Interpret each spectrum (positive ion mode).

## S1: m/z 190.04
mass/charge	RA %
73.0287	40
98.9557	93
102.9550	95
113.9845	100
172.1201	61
Reads as inorganic or metal-containing ion. This scan alone may not settle the call. Eluted at 946 s.

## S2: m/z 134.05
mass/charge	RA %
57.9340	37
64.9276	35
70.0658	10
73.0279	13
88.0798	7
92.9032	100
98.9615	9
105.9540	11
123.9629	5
Reads as inorganic or metal-containing ion. Eluted at 946 s.

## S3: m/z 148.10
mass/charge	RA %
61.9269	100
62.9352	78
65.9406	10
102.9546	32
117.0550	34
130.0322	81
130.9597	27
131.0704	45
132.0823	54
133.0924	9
Reads as inorganic or metal-containing ion. This scan alone may not settle the call. Eluted at 946 s.

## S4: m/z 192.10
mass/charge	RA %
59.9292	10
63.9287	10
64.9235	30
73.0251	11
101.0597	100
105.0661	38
Unassigned. Eluted at 947 s.

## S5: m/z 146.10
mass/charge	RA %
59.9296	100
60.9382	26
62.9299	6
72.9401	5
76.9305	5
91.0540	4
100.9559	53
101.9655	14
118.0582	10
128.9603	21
Reads as inorganic or metal-containing ion. Eluted at 947 s.

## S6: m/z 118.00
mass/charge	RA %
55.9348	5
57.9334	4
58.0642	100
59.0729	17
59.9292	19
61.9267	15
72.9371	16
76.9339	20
Reads as inorganic or metal-containing ion. This scan alone may not settle the call. Eluted at 947 s.

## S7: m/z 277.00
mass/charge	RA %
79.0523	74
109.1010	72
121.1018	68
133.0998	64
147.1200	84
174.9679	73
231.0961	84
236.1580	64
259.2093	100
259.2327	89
Unknown. Eluted at 947 s.

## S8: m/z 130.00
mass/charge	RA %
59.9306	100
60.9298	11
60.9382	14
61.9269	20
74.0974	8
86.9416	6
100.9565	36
Reads as inorganic or metal-containing ion. Eluted at 947 s.

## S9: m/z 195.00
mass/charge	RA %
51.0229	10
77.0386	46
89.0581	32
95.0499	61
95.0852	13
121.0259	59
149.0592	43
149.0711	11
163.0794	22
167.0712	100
No annotation. Eluted at 948 s.

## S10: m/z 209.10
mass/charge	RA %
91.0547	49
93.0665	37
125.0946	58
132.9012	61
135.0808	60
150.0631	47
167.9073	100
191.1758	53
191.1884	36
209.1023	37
Reads as inorganic or metal-containing ion. This scan alone may not settle the call. Eluted at 948 s.

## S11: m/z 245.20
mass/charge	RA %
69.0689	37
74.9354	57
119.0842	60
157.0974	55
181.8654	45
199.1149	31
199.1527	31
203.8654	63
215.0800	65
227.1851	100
Reads as inorganic or metal-containing ion. This scan alone may not settle the call. Eluted at 948 s.

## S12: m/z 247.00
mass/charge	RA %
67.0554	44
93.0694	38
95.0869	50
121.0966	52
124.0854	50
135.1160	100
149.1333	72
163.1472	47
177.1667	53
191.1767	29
Reads as inorganic or metal-containing ion. This scan alone may not settle the call. Eluted at 948 s.

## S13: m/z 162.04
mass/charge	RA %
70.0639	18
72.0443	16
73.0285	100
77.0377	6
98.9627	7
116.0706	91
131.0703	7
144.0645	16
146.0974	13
Unassigned. Eluted at 948 s.

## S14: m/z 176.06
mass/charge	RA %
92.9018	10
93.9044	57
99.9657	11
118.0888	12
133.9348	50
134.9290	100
Reads as inorganic or metal-containing ion. This scan alone may not settle the call. Eluted at 948 s.

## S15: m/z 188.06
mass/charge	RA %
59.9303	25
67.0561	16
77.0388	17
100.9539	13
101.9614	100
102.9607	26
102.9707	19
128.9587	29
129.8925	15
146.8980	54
Reads as inorganic or metal-containing ion. Eluted at 948 s.

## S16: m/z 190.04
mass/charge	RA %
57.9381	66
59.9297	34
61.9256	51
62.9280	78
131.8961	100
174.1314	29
Reads as inorganic or metal-containing ion. This scan alone may not settle the call. Eluted at 948 s.

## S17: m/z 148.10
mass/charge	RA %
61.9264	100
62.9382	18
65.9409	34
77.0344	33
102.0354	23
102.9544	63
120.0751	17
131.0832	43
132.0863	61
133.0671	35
Reads as inorganic or metal-containing ion. This scan alone may not settle the call. Eluted at 949 s.

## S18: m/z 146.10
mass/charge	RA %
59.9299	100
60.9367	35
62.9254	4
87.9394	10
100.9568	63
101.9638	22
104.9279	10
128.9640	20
Reads as inorganic or metal-containing ion. Eluted at 949 s.

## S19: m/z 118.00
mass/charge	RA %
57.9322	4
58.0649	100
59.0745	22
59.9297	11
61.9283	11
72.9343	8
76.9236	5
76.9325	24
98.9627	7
Reads as inorganic or metal-containing ion. This scan alone may not settle the call. Eluted at 949 s.

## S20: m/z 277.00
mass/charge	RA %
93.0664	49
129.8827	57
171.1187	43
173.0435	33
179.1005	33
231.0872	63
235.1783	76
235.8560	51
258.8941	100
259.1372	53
No annotation. Eluted at 950 s.

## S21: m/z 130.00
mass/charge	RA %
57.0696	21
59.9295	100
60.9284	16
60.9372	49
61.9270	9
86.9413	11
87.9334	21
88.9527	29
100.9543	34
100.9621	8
Reads as inorganic or metal-containing ion. Eluted at 950 s.

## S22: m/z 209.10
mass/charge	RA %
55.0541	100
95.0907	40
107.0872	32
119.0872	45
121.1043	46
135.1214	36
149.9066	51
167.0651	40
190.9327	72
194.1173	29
Reads as inorganic or metal-containing ion. This scan alone may not settle the call. Eluted at 950 s.

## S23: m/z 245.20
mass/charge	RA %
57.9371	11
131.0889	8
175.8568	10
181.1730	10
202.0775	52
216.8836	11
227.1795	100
Reads as inorganic or metal-containing ion. This scan alone may not settle the call. The spectrum may be mixed. Eluted at 950 s.

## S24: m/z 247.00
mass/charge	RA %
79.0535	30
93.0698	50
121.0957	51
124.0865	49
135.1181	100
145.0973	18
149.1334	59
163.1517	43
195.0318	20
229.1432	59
Reads as inorganic or metal-containing ion. This scan alone may not settle the call. Eluted at 950 s.

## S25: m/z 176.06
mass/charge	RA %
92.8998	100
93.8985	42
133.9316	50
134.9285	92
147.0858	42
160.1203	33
Reads as inorganic or metal-containing ion. This scan alone may not settle the call. Eluted at 951 s.

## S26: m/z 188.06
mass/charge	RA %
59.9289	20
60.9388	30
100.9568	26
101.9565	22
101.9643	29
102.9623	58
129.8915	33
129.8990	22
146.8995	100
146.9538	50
Reads as inorganic or metal-containing ion. Eluted at 951 s.

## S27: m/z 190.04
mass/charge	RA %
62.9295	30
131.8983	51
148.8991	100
Reads as inorganic or metal-containing ion. This scan alone may not settle the call. Eluted at 951 s.

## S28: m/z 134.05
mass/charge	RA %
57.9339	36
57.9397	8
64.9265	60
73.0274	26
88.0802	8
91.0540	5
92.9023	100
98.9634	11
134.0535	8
Reads as inorganic or metal-containing ion. Eluted at 951 s.

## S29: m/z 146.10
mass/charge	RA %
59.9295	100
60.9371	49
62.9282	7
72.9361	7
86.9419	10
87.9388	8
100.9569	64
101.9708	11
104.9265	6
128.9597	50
Reads as inorganic or metal-containing ion. Eluted at 951 s.

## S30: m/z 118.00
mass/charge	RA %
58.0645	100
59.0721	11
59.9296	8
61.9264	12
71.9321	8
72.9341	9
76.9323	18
Reads as inorganic or metal-containing ion. This scan alone may not settle the call. Eluted at 952 s.

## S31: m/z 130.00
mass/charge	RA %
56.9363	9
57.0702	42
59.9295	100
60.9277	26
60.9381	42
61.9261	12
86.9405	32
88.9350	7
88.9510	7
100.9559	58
Reads as inorganic or metal-containing ion. Eluted at 952 s.

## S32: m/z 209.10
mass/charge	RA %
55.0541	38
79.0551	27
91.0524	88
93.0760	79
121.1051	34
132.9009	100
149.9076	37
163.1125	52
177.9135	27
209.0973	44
Reads as inorganic or metal-containing ion. This scan alone may not settle the call. Eluted at 952 s.

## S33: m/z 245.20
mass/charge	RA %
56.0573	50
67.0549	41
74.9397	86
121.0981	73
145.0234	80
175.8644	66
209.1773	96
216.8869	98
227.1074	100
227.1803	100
Reads as inorganic or metal-containing ion. This scan alone may not settle the call. The spectrum may be mixed. Eluted at 953 s.

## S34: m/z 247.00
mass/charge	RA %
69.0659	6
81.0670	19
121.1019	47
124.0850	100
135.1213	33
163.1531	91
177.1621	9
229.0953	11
Reads as inorganic or metal-containing ion. This scan alone may not settle the call. Eluted at 953 s.

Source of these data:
Source: Mus musculus
Acquired on: ABI Sciex 5600 TripleTOF
Preparation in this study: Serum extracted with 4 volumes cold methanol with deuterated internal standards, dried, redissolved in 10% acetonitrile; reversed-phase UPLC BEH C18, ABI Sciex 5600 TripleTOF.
Treatment: PCB126
Material: serum
Genotype: wild type
This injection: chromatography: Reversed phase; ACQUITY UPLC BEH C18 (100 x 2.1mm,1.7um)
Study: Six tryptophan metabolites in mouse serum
